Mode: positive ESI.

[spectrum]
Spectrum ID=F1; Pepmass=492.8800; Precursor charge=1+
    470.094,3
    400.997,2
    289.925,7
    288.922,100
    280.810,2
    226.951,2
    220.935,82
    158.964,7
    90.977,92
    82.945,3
Likely inorganic or metal-containing ion. RT = 0.3 min

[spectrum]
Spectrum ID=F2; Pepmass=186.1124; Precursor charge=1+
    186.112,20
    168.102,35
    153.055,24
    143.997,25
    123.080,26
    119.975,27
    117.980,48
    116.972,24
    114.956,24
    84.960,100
Tentative composition C9H16NO3+. Much of the strong signal is not assigned to this ion. RT = 0.3 min

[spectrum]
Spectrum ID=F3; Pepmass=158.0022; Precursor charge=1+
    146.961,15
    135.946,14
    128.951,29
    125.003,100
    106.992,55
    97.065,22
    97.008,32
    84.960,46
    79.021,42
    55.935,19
Formula: undetermined. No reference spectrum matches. RT = 0.3 min

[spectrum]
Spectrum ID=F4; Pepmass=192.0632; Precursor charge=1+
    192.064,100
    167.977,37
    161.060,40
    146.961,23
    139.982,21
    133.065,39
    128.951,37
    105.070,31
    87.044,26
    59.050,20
Ion formula C8H11NNaO3+; adduct and structure open. This ion alone may not settle the call. RT = 0.4 min

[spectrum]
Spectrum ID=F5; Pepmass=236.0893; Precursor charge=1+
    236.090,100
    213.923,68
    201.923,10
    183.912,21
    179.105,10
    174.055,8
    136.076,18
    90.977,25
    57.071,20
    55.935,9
Tentative composition C10H15NNaO4+. This ion alone may not settle the call. RT = 0.6 min

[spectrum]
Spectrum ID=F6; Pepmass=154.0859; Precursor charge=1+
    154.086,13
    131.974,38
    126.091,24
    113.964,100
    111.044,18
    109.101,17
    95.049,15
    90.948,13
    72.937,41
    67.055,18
Tentative composition C8H12NO2+. Much of the strong signal is not assigned to this ion. RT = 0.7 min

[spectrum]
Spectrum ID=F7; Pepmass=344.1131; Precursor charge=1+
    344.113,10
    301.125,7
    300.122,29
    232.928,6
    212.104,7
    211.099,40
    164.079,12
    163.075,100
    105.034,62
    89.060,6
Precursor loses CO2 to 300.122. Small ions: 89.060 C4H9O2+. Formula: undetermined. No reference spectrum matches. RT = 1.5 min

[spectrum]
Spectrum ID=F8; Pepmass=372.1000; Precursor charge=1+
    354.093,10 "C18H16N3O3S+ (H2O lost)"
    285.009,13
    260.067,12 "C12H10N3O4+"
    247.119,53
    228.100,78 "C14H14NO2+"
    211.092,10
    210.089,100
    193.011,23
    91.057,41 "C4H11S+"
    73.047,15
Tentative composition C18H18N3O4S+. RT = 1.6 min

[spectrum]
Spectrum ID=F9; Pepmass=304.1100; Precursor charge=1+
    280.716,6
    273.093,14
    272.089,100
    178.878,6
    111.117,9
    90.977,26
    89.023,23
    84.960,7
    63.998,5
Small ions: 111.117 C8H15+, 89.023 C3H5O3+. Formula: undetermined. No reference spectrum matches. RT = 1.6 min

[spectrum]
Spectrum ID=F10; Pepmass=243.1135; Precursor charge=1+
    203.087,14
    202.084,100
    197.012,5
Tentative composition C14H15N2O2+. A better scan would help confirm this. Much of the strong signal is not assigned to this ion. RT = 2.1 min

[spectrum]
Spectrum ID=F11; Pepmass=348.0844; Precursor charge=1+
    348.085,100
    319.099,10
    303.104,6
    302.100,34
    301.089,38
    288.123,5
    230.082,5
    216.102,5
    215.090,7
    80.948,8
Tentative composition C18H15NNaO5+. This ion alone may not settle the call. RT = 2.3 min

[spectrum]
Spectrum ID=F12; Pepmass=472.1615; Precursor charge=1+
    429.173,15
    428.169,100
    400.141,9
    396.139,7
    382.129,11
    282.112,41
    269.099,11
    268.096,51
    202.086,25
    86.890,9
Precursor loses CO2 to 428.169. Ranked ion formulas (unconfirmed): C24H26NO9+, score 0.43; C25H30NO4S2+, score 0.10. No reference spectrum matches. RT = 2.3 min

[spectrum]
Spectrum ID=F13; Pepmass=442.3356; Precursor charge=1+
    256.152,3
    233.174,2
    232.929,2
    202.184,2
    175.133,12 "C9H19O3+"
    117.091,39 "C6H13O2+"
    90.977,2
    59.050,100 "C3H7O+"
    57.034,4
Likely PPG (7), CC(O)COC(C)COC(C)COC(C)COC(C)COC(C)COC(C)CO (C21H44O8, [M+NH4]+). RT = 2.9 min.
Structure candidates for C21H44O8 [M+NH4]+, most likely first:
PPG (7), CC(O)COC(C)COC(C)COC(C)COC(C)COC(C)COC(C)CO (85%)
CC(O)COCC(C)OCC(C)OCC(C)OCC(C)OCC(C)OCC(C)O (3%)
not listed (12%)

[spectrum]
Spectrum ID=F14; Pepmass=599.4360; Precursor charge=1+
    561.080,3
    283.755,3
    175.133,12 "C9H19O3+"
    117.091,31 "C6H13O2+"
    64.978,3
    62.922,2
    59.050,100 "C3H7O+"
    57.034,12 "C3H5O+"
Tentatively CC(O)COC(C)COC(C)COC(C)COC(C)COCC(C)OCC(C)OCC(C)OCC(C)OCC(C)O or a related isomer (C30H62O11, [M+H]+). A better scan would help confirm this. RT = 3.5 min.
Structure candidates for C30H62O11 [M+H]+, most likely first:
PPG (10), CC(O)COC(C)COC(C)COC(C)COC(C)COC(C)COC(C)COC(C)COC(C)COC(C)CO (30%)
CC(O)COC(C)COC(C)COC(C)COC(C)COCC(C)OCC(C)OCC(C)OCC(C)OCC(C)O (10%)
not listed (60%)

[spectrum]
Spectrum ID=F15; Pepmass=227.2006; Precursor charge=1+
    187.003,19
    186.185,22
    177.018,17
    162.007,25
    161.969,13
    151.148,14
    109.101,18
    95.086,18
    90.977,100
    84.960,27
C14H27O2+; most likely C14H26O2 as [M+H]+. No structure assigned. Much of the strong signal is not assigned to this ion. RT = 3.7 min

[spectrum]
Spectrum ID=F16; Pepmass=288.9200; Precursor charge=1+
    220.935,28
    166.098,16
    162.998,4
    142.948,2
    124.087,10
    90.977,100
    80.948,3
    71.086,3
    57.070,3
Likely inorganic or metal-containing ion. RT = 4.5 min

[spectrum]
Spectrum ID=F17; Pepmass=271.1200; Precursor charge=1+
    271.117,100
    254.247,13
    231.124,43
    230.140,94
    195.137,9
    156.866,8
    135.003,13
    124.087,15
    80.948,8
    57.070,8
Small ions: 57.070 C4H9+. Formula: undetermined. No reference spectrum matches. RT = 4.6 min

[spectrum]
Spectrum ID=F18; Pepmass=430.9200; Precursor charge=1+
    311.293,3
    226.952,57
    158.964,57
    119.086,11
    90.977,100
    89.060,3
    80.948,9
Likely inorganic or metal-containing ion. RT = 4.7 min

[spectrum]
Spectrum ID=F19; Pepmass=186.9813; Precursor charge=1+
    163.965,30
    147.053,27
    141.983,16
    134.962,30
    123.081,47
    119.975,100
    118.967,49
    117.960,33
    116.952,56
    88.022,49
Likely inorganic or metal-containing ion. RT = 4.9 min

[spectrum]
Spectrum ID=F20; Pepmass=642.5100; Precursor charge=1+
    177.112,14 "C8H17O4+"
    133.086,67 "C6H13O3+"
    117.091,12 "C6H13O2+"
    89.060,100 "C4H9O2+"
    87.044,16 "C4H7O2+"
    85.101,13 "C6H13+"
    73.029,56 "C3H5O2+"
    71.086,42 "C5H11+"
    59.050,41 "C3H7O+"
    57.070,36 "C4H9+"
Tentatively CCCCCCCCCCCCCCCOCCOCCOCCOCCOCCOCCOCCOCCOCCO or a related isomer (C33H68O10, [M+NH4]+). RT = 5.3 min.
Structure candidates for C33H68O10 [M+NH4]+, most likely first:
CCCCCCCCCCCCCCCOCCOCCOCCOCCOCCOCCOCCOCCOCCO (55%)
not listed (45%)

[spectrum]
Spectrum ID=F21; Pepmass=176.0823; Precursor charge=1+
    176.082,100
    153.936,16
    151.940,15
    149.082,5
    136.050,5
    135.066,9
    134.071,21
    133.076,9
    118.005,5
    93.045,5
Tentative composition C9H10N3O+. RT = 6.3 min

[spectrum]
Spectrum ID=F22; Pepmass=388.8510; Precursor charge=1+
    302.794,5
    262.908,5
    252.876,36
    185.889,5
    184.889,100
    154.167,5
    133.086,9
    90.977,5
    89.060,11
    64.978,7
Likely inorganic or metal-containing ion. RT = 7.3 min

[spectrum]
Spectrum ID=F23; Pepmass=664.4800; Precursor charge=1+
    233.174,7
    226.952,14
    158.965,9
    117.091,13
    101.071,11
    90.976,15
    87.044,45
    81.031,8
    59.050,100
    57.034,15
Small ions: 101.071 C4H9N2O+, 87.044 C4H7O2+, 59.050 C3H7O+, 57.034 C3H5O+. Formula: undetermined. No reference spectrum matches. RT = 7.4 min

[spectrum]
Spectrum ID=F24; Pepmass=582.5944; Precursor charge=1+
    537.535,19 "C34H69N2O2+ (C2H7N lost)"
    299.305,31 "C18H39N2O+"
    283.283,22
    282.278,100 "C18H36NO+"
    281.295,41 "C18H37N2+"
    243.942,11
    226.952,25
    158.964,19
    107.967,15
    90.977,27
Tentatively N-[2-(hexadecanoylamino)ethyl]octadecanamide, CCCCCCCCCCCCCCCCCC(=O)NCCNC(=O)CCCCCCCCCCCCCCC or a related isomer (C36H72N2O2, [M+NH4]+). RT = 7.6 min.
Structure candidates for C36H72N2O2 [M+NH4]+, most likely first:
N-[2-(hexadecanoylamino)ethyl]octadecanamide, CCCCCCCCCCCCCCCCCC(=O)NCCNC(=O)CCCCCCCCCCCCCCC (42%)
not listed (58%)

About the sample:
Source: Homo sapiens
Acquired on: Q Exactive
Run type: standard
Extract: ethanol-water (9:1)
Method: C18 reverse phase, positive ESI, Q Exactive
